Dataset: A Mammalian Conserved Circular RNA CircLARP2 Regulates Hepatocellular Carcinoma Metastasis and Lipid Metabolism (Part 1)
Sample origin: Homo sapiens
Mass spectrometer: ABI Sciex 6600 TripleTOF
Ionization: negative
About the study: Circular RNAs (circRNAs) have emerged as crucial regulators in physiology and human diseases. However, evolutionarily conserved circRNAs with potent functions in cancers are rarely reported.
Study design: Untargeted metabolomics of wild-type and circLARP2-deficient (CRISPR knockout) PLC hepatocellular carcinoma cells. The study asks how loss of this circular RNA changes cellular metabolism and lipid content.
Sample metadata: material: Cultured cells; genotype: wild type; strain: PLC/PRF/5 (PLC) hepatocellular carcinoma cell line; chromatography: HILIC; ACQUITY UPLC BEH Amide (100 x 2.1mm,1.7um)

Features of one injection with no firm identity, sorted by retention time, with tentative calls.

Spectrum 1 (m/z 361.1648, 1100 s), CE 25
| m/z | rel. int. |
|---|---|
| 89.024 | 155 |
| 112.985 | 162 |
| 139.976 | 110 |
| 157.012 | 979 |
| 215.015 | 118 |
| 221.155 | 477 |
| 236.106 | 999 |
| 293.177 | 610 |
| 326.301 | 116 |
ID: Ion C18H26NaO6-, likely [M-H+HCOONa]- of C17H26O4; structure open. Another ion of the same compound would help confirm this.
Peaks: 112.985 C2H2NaO4-; 157.012 C4H6NaO5-; 221.155 C14H21O2-; 236.106 C13H16O4-•; 293.177 C17H25O4- loss of CHNaO2

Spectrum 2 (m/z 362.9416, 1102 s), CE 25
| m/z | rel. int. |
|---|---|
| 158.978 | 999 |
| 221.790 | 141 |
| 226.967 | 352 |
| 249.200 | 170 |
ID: Reads as inorganic or metal-containing ion.

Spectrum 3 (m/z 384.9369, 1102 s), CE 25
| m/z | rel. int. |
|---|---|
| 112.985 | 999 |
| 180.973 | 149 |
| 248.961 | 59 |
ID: Probably not a sample metabolite as such: salt cluster ion, C6O6F9Na2-.

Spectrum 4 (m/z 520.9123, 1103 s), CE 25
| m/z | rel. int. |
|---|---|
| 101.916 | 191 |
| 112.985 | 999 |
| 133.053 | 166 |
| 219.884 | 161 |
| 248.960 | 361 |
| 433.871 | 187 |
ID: Reads as inorganic or metal-containing ion.

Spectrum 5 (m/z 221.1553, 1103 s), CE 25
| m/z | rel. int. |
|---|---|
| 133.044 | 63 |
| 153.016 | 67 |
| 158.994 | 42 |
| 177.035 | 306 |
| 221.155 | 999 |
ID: Composition C14H21O2-; not identified further. May be an in-source fragment. The spectrum may be mixed.

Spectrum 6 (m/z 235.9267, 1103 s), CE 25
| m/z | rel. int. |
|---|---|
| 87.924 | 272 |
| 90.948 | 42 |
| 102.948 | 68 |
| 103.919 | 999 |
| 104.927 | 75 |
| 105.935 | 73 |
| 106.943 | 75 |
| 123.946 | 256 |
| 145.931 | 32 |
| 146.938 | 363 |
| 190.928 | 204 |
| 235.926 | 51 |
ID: Reads as inorganic or metal-containing ion.

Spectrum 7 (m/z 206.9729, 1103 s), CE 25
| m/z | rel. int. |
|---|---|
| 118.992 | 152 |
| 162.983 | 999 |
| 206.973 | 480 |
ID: Reads as inorganic or metal-containing ion.

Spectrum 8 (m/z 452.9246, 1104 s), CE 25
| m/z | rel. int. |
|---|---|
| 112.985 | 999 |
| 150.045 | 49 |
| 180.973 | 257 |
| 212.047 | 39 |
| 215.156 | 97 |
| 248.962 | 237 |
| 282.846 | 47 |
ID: Reads as inorganic or metal-containing ion.

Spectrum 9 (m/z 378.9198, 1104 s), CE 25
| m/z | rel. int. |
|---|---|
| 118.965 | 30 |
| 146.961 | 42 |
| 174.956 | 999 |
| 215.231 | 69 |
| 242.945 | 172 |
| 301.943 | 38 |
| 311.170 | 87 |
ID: Reads as inorganic or metal-containing ion.

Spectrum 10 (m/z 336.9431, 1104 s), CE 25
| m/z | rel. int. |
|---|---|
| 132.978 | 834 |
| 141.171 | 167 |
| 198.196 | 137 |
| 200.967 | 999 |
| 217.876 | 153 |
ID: Reads as inorganic or metal-containing ion.

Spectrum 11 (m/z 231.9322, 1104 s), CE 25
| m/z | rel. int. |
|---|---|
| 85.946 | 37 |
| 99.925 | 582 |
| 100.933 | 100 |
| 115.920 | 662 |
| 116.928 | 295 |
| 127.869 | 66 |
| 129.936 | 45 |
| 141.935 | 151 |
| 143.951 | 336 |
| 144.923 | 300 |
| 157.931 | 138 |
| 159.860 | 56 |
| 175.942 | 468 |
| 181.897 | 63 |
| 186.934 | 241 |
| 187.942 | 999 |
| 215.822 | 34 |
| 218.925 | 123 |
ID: Reads as inorganic or metal-containing ion.

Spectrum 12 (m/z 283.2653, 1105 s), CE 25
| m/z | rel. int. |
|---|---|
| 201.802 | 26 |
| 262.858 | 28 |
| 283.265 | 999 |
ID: Composition C18H35O2-; not identified further. This scan alone may not settle the call.

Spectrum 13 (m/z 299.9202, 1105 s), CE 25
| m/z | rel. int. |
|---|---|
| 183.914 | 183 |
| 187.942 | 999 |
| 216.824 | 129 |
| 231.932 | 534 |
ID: Reads as inorganic or metal-containing ion.

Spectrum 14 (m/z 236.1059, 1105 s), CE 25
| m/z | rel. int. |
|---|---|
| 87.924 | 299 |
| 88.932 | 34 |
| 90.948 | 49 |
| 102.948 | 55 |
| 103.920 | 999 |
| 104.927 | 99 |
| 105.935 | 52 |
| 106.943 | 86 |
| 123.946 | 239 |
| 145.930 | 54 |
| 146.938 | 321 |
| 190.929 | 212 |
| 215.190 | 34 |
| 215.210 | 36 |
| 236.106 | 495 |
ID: Reads as inorganic or metal-containing ion. The spectrum may be mixed.

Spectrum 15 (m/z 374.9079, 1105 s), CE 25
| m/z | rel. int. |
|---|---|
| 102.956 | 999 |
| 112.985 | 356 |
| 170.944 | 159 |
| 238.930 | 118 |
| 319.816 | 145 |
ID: Probably not a sample metabolite as such: salt cluster ion, C5H5O10ClNa5-.

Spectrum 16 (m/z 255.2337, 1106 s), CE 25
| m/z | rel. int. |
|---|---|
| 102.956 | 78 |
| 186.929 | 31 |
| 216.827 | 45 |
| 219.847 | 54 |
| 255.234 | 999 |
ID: Ion formula probably C16H31O2-.

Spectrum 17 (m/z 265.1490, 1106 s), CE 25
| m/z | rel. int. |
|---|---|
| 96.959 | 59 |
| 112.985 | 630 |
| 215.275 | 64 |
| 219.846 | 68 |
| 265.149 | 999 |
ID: Ion formula probably C12H25O4S-.

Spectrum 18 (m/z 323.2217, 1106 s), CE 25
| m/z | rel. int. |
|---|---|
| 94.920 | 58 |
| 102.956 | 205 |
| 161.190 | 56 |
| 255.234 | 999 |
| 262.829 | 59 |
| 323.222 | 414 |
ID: Ion formula probably C17H32NaO4-. Another ion of the same compound would help confirm this.
Peaks: 255.234 C16H31O2- loss of CHNaO2; 323.222 C17H32NaO4- (precursor)

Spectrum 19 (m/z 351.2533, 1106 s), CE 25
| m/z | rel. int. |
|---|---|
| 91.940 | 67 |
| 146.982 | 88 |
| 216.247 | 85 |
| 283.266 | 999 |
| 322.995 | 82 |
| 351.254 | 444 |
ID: Ion formula probably C19H36NaO4-. Another ion of the same compound would help confirm this.
Peaks: 283.266 C18H35O2- loss of CHNaO2; 351.254 C19H36NaO4- (precursor)
